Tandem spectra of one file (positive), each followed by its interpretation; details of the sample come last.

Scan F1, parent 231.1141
91.0558(0.11)[C7H7+ (loss of C6H8N2O2)] 108.0459(0.07)[C6H6NO+ (loss of C7H9NO)] 129.0693(0.06)[C10H9+ (loss of C3H6N2O2)] 130.0660(0.24)[C9H8N+ indolylmethyl (quinolinium)] 143.0750(0.45) 144.0797(0.12)
146.0608(0.12)[C9H8NO+ (loss of C4H7NO)] 153.0262(0.06) 154.0667(0.08)[C11H8N+ (loss of C2H7NO2)] 156.0819(0.20)[C11H10N+ (loss of C2H5NO2)] 157.0901(0.15) 158.0976(1.00)[C11H12N+ (loss of C2H3NO2)]
159.0997(0.11) 167.0742(0.07) 168.0814(0.34)[C12H10N+ (loss of CH5NO2)] 169.0867(0.12) 188.0735(0.09)[C11H10NO2+ (loss of C2H5N)] 212.0391(0.35)
213.0423(0.06) 214.0863(0.05)[C13H12NO2+ (loss of NH3)]
-> [M+H]+ of C13H14N2O2, probably Tetrahydroharman-3-carboxylic acid, CC1NC(C(=O)O)Cc2c1[nH]c1ccccc21. Likely class: Harmala alkaloids. It comes off at 126 s.
Candidates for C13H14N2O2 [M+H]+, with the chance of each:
72% Tetrahydroharman-3-carboxylic acid, CC1NC(C(=O)O)Cc2c1[nH]c1ccccc21
4% CC1c2c([nH]c3ccccc23)CNC1C(=O)O
24% not listed

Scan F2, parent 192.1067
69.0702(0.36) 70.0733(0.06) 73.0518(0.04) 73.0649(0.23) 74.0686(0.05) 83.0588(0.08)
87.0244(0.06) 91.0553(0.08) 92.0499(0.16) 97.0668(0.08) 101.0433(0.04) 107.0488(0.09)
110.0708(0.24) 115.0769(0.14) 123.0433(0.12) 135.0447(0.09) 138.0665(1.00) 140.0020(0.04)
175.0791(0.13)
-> Ion formula C8H18NO2S+; adduct and structure open. This scan alone may not settle the call. Much of the strong signal is not assigned to this ion. It comes off at 133 s.

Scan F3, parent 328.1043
85.0290(0.06)[C4H5O2+] 110.0606(0.14)[C6H8NO+] 113.0254(0.05)[C5H5O3+] 125.0243(0.06)[C6H5O3+] 134.0606(0.11)[C8H8NO+ (loss of C6H10O7)] 151.0886(0.05)
152.0722(1.00)[C8H10NO2+ (loss of C6H8O6)] 153.0760(0.17) 166.0899(0.05) 326.1090(0.06)
-> [M+H]+ of C14H17NO8; probably Acetaminophen glucuronide, CC(=O)Nc1ccc(OC2OC(C(=O)O)C(O)C(O)C2O)cc1 or a near isomer. Likely class: Organooxygen compounds. It comes off at 155 s.
Candidates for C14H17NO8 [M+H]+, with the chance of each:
79% Acetaminophen glucuronide, CC(=O)Nc1ccc(OC2OC(C(=O)O)C(O)C(O)C2O)cc1
21% not listed

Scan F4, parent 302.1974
79.0549(0.05)[C6H7+] 81.0704(0.90)[C6H9+] 82.0755(0.11) 85.0288(0.25)[C4H5O2+] 95.0144(0.04)[C5H3O2+] 99.0809(0.96)[C6H11O+]
100.0832(0.05) 114.0544(0.08)[C5H8NO2+ (loss of C10H20O3)] 116.0725(0.06)[C5H10NO2+ (loss of C10H18O3)] 130.0656(0.14)[C9H8N+ (loss of C6H20O5)] 132.0810(0.20)[C9H10N+ (loss of C6H18O5)] 133.0842(0.05)
141.0202(0.05)[C6H5O4+ (loss of C9H23NO)] 141.0939(0.05) 142.0652(0.05)[C10H8N+ (loss of C5H20O5)] 144.1025(0.27)[C7H14NO2+ (loss of C8H14O3)] 159.0923(0.96) 160.0959(0.10)
170.0634(0.13) 171.0679(0.04) 179.0425(0.04) 215.0670(0.05) 243.1232(0.16)[C12H19O5+ (loss of C3H9N)] 302.1976(1.00)[precursor]
-> Likely formula C15H27NO5 ([M+H]+, ion C15H28NO5+). It comes off at 171 s.

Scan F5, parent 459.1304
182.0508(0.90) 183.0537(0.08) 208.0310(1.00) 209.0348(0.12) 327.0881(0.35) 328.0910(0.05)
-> [M+H]+ of C16H22N6O8S, probably CSc1nc(NC(=O)NC(C(=O)O)C(C)O)c2ncn(C3OC(CO)C(O)C3O)c2n1. Likely class: Purine nucleosides. It comes off at 171 s.
Candidates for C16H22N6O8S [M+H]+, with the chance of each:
73% CSc1nc(NC(=O)NC(C(=O)O)C(C)O)c2ncn(C3OC(CO)C(O)C3O)c2n1
27% not listed

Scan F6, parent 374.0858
130.0665(0.17)[C9H8N+] 131.0691(0.08) 149.0596(0.04) 162.1147(0.07) 171.0754(0.08) 181.0093(0.07)
198.0541(1.00)[C10H9NNaO2+ (loss of C6H8O6)] 199.0233(0.09) 199.0566(0.09) 243.0908(0.15) 357.1257(0.05) 358.1124(0.04)
-> Likely formula C16H17NO8 ([M+Na]+, ion C16H17NNaO8+). It comes off at 174 s.

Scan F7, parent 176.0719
103.0545(0.12)[C8H7+ (loss of C2H3NO2)] 120.0691(0.07) 130.0662(1.00)[C9H8N+ (loss of CH2O2)] 131.0693(0.11) 133.0774(0.19) 134.0849(0.15)
-> Likely formula C10H9NO2 ([M+H]+, ion C10H10NO2+). This scan alone may not settle the call. It comes off at 176 s.

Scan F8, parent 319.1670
85.0289(0.26)[C4H5O2+] 130.0661(1.00)[C9H8N+ (loss of C8H15NO4)] 131.0696(0.10) 144.1030(0.07)[C7H14NO2+ (loss of C10H9NO2)] 176.0717(0.13)[C10H10NO2+ (loss of C7H13NO2)] 260.0936(0.04)[C14H14NO4+ (loss of C3H9N)]
319.1689(0.09)[precursor]
-> [M+H]+ of C17H22N2O4; best candidate, uncertain: C[N+](C)(C)CC(CC(=O)[O-])OC(=O)Cc1c[nH]c2ccccc12. It comes off at 177 s.
Candidates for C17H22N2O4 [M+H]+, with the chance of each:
64% C[N+](C)(C)CC(CC(=O)[O-])OC(=O)Cc1c[nH]c2ccccc12
36% not listed

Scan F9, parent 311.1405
107.0500(0.75)[C7H7O+] 108.0529(0.05) 118.0671(0.06)[C8H8N+ (loss of C10H11NO3)] 130.0662(1.00)[C9H8N+ (loss of C9H11NO3)] 131.0683(0.12) 144.0822(0.20)[C10H10N+ (loss of C8H9NO3)]
146.0616(0.36)[C9H8NO+ (loss of C9H11NO2)] 154.0661(0.07)[C11H8N+ (loss of C7H11NO3)] 158.0624(0.07)[C10H8NO+ (loss of C8H11NO2)] 159.0938(0.05)[C10H11N2+ (loss of C8H8O3)] 188.0720(0.65)[C11H10NO2+ (loss of C7H9NO)] 189.0745(0.05)
200.0713(0.08)[C12H10NO2+ (loss of C6H9NO)] 205.0982(0.06)[C11H13N2O2+ (loss of C7H6O)] 206.0988(0.23)[C15H12N+ (loss of C3H7NO3)] 222.0935(0.04)[C15H12NO+ (loss of C3H7NO2)] 233.0864(0.06) 234.0931(0.68)[C16H12NO+ (loss of C2H7NO2)]
235.0979(0.12) 236.1082(0.10)[C16H14NO+ (loss of C2H5NO2)] 248.1085(0.09)[C17H14NO+ (loss of CH5NO2)] 294.1114(0.14)
-> Tentatively O=C(O)C(Cc1c[nH]c2ccccc12)NCc1ccc(O)cc1 or a related isomer (C18H18N2O3, [M+H]+). It comes off at 180 s.
Candidates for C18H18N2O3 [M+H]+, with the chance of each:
28% O=C(O)C(Cc1c[nH]c2ccccc12)NCc1ccc(O)cc1
4% O=C(O)C(Cc1c[nH]c2ccccc12)NCc1ccccc1O
68% not listed

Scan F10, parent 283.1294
84.0450(0.15)[C4H6NO+ (loss of C9H13NO4)] 109.0658(1.00)[C7H9O+ (loss of C6H10N2O4)] 110.0693(0.11) 117.0574(0.20) 129.0673(0.06)[C5H9N2O2+ (loss of C8H10O3)] 130.0510(0.47)[C5H8NO3+ (loss of C8H11NO2)]
137.0606(0.23)[C8H9O2+ (loss of C5H10N2O3)] 143.0740(0.16) 145.0536(0.05) 154.0862(0.10)[C8H12NO2+ (loss of C5H7NO3)] 158.0847(0.07) 169.0540(0.05)
223.9719(0.34) 225.9699(0.26) 265.9813(0.06) 267.9806(0.05)
-> Likely formula C13H18N2O5 ([M+H]+, ion C13H19N2O5+). Likely class: Carboxylic acids and derivatives. This scan alone may not settle the call. It comes off at 180 s.

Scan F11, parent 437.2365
95.0610(0.02) 98.0972(0.17) 110.0719(0.20) 136.0880(0.39) 137.0909(0.04) 138.1030(0.03)
164.0828(0.09) 164.1199(0.11) 176.1194(0.06) 190.1340(0.03) 220.1093(0.61) 221.1131(0.09)
235.1567(0.51)[C11H23O5+] 236.1588(0.13) 263.1508(0.10)[C12H23O6+ (loss of C6H15NaO4)] 269.1644(0.03) 281.1613(0.03)[C12H25O7+ from *OCCOCCOCCOCCOCCOCCO] 295.1775(0.14)[C13H27O7+ from *COCCOCCOCCOCCOCCOCCO]
296.1786(0.04) 394.2440(0.05) 437.2362(1.00)[precursor]
-> [M+Na]+ of C18H38O10, probably Nonaethylene glycol, OCCOCCOCCOCCOCCOCCOCCOCCOCCO. Another ion of the same compound would help confirm this. It comes off at 181 s.

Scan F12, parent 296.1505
79.0543(0.10)[C6H7+] 81.0700(0.05)[C6H9+] 85.0289(1.00)[C4H5O2+] 86.0312(0.05) 107.0444(0.05) 109.0654(0.17)[C7H9O+ (loss of C8H13NO4)]
135.0447(0.85)[C8H7O2+ (loss of C7H15NO3)] 136.0490(0.08) 144.1007(0.12) 147.0947(0.05) 149.0982(0.05)[C10H13O+ (loss of C5H9NO4)] 153.0539(0.07)
155.0770(0.05) 156.9848(0.06) 163.0887(0.05) 175.0887(0.26) 189.1070(0.04) 237.0761(0.17)[C12H13O5+ (loss of C3H9N)]
243.1111(0.04) 294.0788(0.05)
-> Ion formula probably C15H22NO5+. Likely class: Benzene and substituted derivatives. It comes off at 190 s.

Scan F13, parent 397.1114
97.1016(0.05)[C7H13+] 115.0576(0.06) 130.0693(0.06) 133.0668(0.07)[C9H9O+] 149.0258(0.17)[C8H5O3+] 161.0979(0.05)[C11H13O+]
163.0742(0.06)[C8H12NaO2+] 181.1001(0.05) 199.0233(0.05) 205.0874(0.24)[C12H13O3+ (loss of C4H9NaO7)] 213.1241(0.09) 219.0690(0.06)
219.1033(0.05)[C13H15O3+ (loss of C3H7NaO7)] 221.0799(1.00)[C10H14NaO4+ (loss of C6H8O6)] 222.0817(0.16) 223.0442(0.09)[C5H12NaO8+ (loss of C11H10O2)] 223.0967(0.15) 223.1321(0.07)
225.1544(0.05) 235.1194(0.18)[C10H19O6+ (loss of C6H3NaO4)] 236.1242(0.08) 237.1331(0.05)
-> Ion formula probably C16H22NaO10+. This scan alone may not settle the call. It comes off at 194 s.

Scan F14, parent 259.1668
83.0601(0.08)[C4H7N2+ (loss of C8H16O4)] 84.0448(0.44)[C4H6NO+ (loss of C8H17NO3)] 95.0861(0.23)[C7H11+ (loss of C5H12N2O4)] 129.0673(0.12)[C5H9N2O2+ (loss of C7H14O2)] 130.0509(1.00)[C5H8NO3+ (loss of C7H15NO)] 130.1227(0.08)[C7H16NO+ (loss of C5H7NO3)]
131.0549(0.05) 147.0790(0.16)
-> Tentatively 4-methylhexanoylglutamine, CCC(C)CCC(=O)NC(CCC(N)=O)C(=O)O or a related isomer (C12H22N2O4, [M+H]+). Likely class: Carboxylic acids and derivatives. It comes off at 198 s.
Candidates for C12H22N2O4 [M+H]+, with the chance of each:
30% Gln-C7:0, CCCCCCC(=O)NC(CCC(N)=O)C(=O)O
14% 4-methylhexanoylglutamine, CCC(C)CCC(=O)NC(CCC(N)=O)C(=O)O
4% CC(C)CCCC(=O)NC(CCC(N)=O)C(=O)O (in silico)
52% not listed

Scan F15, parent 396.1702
97.1018(0.11)[C7H13+] 113.0237(0.04)[C5H5O3+] 125.0975(0.56)[C8H13O+] 126.0993(0.07) 137.1005(0.05) 141.0210(0.09)
143.1071(0.16)[C8H15O2+] 159.0286(0.06) 203.1119(1.00)[C10H19O2S+ (loss of C6H11NO6)] 204.1140(0.12) 205.1081(0.05)[C9H17O5+ (loss of C7H13NO3S)] 219.1039(0.11)[C13H15O3+ (loss of C3H15NO5S)]
220.1360(0.07)[C13H18NO2+ (loss of C3H12O6S)] 221.1442(0.04)
-> Ion formula probably C16H30NO8S+. It comes off at 201 s.

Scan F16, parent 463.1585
85.0295(0.36)[C4H5O2+] 97.1034(0.05) 113.0265(0.05) 125.0974(0.07)[C8H13O+] 131.0493(0.05)[C9H7O+] 227.1299(0.28)[C12H19O4+]
228.1330(0.04) 243.0480(0.06) 251.1429(0.05) 269.1508(0.08)[C16H22NaO2+ (loss of C5H6O8)] 286.2048(0.07) 287.1260(1.00)[C15H20NaO4+ (loss of C6H8O6)]
288.1314(0.18) 289.1414(0.08)[C15H22NaO4+ (loss of C6H6O6)] 320.1371(0.05)
-> Likely formula C21H28O10 ([M+Na]+, ion C21H28NaO10+). It comes off at 202 s.

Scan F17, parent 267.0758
115.0546(0.10)[C9H7+ (loss of C4H5N2NaO3)] 142.0657(0.12)[C10H8N+ (loss of C3H4NNaO3)] 165.0562(0.05)[C9H9O3+ (loss of C4H3N2Na)] 170.0614(1.00)[C11H8NO+ (loss of C2H4NNaO2)] 171.0652(0.10)
-> Ion formula probably C13H12N2NaO3+. It comes off at 205 s.
Candidates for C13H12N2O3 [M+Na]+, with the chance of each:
15% 2-[3-(1H-indol-2-yl)prop-2-enoylamino]acetic acid, O=C(O)CNC(=O)C=Cc1cc2ccccc2[nH]1
5% Indolyl-3-acryloylglycine, O=C(O)CNC(=O)C=Cc1c[nH]c2ccccc12
80% not listed

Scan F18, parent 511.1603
98.0221(0.24)[C2H5NNaO2+] 130.0533(0.05) 170.0623(0.52)[C11H8NO+] 192.0451(0.34) 233.1405(0.05) 267.0771(1.00)
267.1293(0.05) 268.0768(0.13) 285.1842(0.05) 289.0601(0.09) 293.1713(0.06) 332.1080(0.05)
333.1671(0.05) 335.1841(0.06) 336.1248(0.05) 336.1694(0.06) 337.1022(0.05) 337.1590(0.20)
450.1855(0.05)
-> Ion formula probably C26H24N4NaO6+. It comes off at 206 s.

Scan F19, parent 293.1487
98.9788(0.04) 123.0537(0.13)[C4H8N2NaO+ (loss of C9H14O3)] 123.1328(0.04) 124.0403(0.04)[C6H6NO2+ (loss of C7H16NNaO2)] 151.0488(0.57)[C5H8N2NaO2+ (loss of C8H14O2)] 152.0326(0.39)[C5H7NNaO3+ (loss of C8H15NO)]
153.0358(0.04) 165.0551(0.04)[C9H9O3+ (loss of C4H13N2NaO)] 169.0600(0.40)[C5H10N2NaO3+ (loss of C8H12O)] 170.0634(0.03) 224.1015(0.04) 248.1274(0.06)[C12H19NNaO3+ (loss of CH3NO)]
276.1196(0.10) 293.1490(1.00)[precursor]
-> Tentatively the lipid FA 8:1 amide of glutamine (C13H22N2O4, [M+Na]+). It comes off at 211 s.

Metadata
Source: Homo sapiens
Mass spectrometer: maXis
Preparation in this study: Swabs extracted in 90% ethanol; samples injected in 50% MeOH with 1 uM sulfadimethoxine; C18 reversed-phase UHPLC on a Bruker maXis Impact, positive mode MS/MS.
Clinical group: pregnant
Method: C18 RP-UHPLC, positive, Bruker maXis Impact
Material: urine
Treatment: after probiotic supplement
Study: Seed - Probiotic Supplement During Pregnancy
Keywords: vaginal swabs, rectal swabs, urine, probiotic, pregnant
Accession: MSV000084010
